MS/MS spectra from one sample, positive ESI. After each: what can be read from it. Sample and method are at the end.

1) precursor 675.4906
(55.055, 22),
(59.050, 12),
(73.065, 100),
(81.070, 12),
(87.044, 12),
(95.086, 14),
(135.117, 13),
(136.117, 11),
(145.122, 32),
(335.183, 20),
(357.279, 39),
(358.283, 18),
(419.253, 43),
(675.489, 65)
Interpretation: Small ions: 95.086 C7H11+, 87.044 C4H7O2+, 81.070 C6H9+, 73.065 C4H9O+, 59.050 C3H7O+, 55.055 C4H7+. Retention 7.5 min.

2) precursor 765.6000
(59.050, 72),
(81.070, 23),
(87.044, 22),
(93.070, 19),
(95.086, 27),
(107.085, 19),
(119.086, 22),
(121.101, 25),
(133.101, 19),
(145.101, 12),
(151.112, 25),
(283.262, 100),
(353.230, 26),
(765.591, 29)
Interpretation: Small ions: 145.101 C11H13+, 119.086 C9H11+, 107.085 C8H11+, 95.086 C7H11+, 93.070 C7H9+, 87.044 C4H7O2+, 81.070 C6H9+, 59.050 C3H7O+. Retention 7.5 min.

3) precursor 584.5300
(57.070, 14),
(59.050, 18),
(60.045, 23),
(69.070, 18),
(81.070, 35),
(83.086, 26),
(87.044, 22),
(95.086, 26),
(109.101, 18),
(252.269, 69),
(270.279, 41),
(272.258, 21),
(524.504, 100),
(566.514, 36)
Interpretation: Small ions: 109.101 C8H13+, 95.086 C7H11+, 87.044 C4H7O2+, 83.086 C6H11+, 81.070 C6H9+, 69.070 C5H9+, 60.045 C2H6NO+, 59.050 C3H7O+, 57.070 C4H9+. Retention 7.6 min.

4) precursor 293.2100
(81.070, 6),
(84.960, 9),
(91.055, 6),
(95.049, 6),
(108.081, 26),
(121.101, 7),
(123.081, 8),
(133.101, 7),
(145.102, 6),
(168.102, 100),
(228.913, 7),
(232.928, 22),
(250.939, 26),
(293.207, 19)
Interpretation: Best ion formula, uncertain: C18H29O3+. The call may need more than this one scan. Some main peaks are unassigned, so the spectrum may be mixed. Retention 8.3 min.

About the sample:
Sample origin: Homo sapiens
Mass spectrometer: Q Exactive
Sample: clinical group: healthy; extract: ethanol-water (9:1); material: anal region; method: C18 positive ESI, Q Exactive
Project: Amerindians UrbanizationGradient
